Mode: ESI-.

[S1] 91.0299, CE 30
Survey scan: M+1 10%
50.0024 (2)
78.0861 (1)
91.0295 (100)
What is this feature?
Likely formula C5H4N2 ([M-H]-, ion C5H3N2-). Retention time: 8.2 min.
Fragment ions: 50.0024 C3N- (loss of C2H3N); 91.0295 C5H3N2- precursor

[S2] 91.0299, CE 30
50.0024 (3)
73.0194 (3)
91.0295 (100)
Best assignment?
Likely formula C5H4N2 ([M-H]-, ion C5H3N2-). A better scan would help confirm this. Retention time: 8.3 min.
Possible structures for C5H4N2 [M-H]- (probability): Pyrrole-2-carbonitrile, N#Cc1ccc[nH]1: 31%; 1H-pyrrole-3-carbonitrile, N#Cc1cc[nH]c1: 5%; pent-2-enedinitrile, N#CC=CCC#N: 3%; none of these: 61%
Fragment ions: 50.0024 C3N- (loss of C2H3N); 91.0295 C5H3N2- precursor

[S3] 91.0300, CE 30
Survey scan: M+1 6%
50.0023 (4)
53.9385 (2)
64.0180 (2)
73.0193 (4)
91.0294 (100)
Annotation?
Likely formula C5H4N2 ([M-H]-, ion C5H3N2-). A better scan would help confirm this. Retention time: 8.4 min.
Possible structures for C5H4N2 [M-H]- (probability): Pyrrole-2-carbonitrile, N#Cc1ccc[nH]1: 31%; 1H-pyrrole-3-carbonitrile, N#Cc1cc[nH]c1: 5%; pent-2-enedinitrile, N#CC=CCC#N: 3%; none of these: 61%
Fragment ions: 50.0023 C3N- (loss of C2H3N); 64.0180 C4H2N- (loss of HCN); 91.0294 C5H3N2- precursor

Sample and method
Sample origin: Homo sapiens
Mass spectrometer: Thermo Q Exactive Plus Orbitrap
Method: HILIC amide, negative mode, 1,2-13C-glucose labelling
Strain: A549
Genotype: doxycycline-inducible NRF2 knockdown (shNRF2)
Material: cultured cells
Sample: cell type: shNRF2-Luciferase; chromatography: HILIC; XBridge BEH Amide (100 x 2.1mm,2.5um)
Dataset: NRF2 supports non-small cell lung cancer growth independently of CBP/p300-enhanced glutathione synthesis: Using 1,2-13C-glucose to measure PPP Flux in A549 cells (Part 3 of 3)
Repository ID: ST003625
